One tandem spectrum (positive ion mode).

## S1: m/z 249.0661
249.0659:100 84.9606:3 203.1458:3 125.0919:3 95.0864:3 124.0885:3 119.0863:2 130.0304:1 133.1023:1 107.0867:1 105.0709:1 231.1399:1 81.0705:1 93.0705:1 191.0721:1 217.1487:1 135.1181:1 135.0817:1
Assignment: By mass alone: 95.0864 C7H11+, 93.0705 C7H9+, 81.0705 C6H9+. tR 4.1 min.

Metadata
Sample origin: Zea mays
MS platform: Q-Exactive
Preparation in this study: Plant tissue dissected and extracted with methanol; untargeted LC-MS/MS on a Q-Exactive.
Extract: methanol
Treatment: untreated control
Material: corn plant tissue
Dataset: Corn-Bacillus Interaction V
Tags: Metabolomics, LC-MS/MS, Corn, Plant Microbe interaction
